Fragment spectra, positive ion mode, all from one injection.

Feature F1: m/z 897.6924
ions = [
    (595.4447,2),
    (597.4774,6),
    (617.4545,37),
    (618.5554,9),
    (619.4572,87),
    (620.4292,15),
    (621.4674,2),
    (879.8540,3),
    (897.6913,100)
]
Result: Ion formula probably C57H94NaO6+. RT 25.9 min.

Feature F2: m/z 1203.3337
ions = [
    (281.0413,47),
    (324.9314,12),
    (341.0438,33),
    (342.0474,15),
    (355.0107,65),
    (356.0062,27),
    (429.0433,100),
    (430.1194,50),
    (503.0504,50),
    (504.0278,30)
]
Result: Reads as siloxane background ion. This scan alone may not settle the call. (p = 0.93). RT 25.7 min.

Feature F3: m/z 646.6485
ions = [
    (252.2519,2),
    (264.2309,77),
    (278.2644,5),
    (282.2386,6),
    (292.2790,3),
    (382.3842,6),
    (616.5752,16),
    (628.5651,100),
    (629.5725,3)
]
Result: Ion formula probably C43H84NO2+. This scan alone may not settle the call. Much of the strong signal is not assigned to this ion. RT 25.7 min.

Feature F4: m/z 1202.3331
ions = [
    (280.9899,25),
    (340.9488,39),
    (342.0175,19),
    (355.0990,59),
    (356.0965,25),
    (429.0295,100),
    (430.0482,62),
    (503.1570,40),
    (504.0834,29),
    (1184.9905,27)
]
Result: Reads as siloxane background ion. This scan alone may not settle the call. (p = 0.93). RT 25.9 min.

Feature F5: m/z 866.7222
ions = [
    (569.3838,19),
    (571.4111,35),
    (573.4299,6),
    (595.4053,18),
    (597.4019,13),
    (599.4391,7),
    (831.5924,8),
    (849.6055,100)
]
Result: Composition C55H96NO6+; not identified further. This scan alone may not settle the call. Much of the strong signal is not assigned to this ion. RT 25.8 min.

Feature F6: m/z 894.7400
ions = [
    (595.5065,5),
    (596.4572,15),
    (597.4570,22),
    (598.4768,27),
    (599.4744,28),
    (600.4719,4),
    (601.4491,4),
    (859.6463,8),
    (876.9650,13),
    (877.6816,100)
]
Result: Ion formula probably C57H98NO6+. What was isolated is the M+2 isotope of that ion. RT 25.9 min.

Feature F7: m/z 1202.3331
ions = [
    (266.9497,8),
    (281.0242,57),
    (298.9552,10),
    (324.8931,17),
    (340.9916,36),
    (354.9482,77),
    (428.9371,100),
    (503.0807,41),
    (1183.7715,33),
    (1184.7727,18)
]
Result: Reads as siloxane background ion. This scan alone may not settle the call. (p = 0.93). RT 25.9 min.

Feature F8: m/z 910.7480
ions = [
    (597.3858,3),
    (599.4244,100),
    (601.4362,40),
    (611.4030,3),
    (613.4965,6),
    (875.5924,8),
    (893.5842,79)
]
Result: Ion formula probably C57H100NO7+. This scan alone may not settle the call. Much of the strong signal is not assigned to this ion. RT 25.8 min.

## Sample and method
Organism: Homo sapiens
Acquired on: LTQ Velos ETD
Method: LC-MS/MS lipidomics, positive mode
Clinical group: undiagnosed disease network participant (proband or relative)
Material: blood plasma
Data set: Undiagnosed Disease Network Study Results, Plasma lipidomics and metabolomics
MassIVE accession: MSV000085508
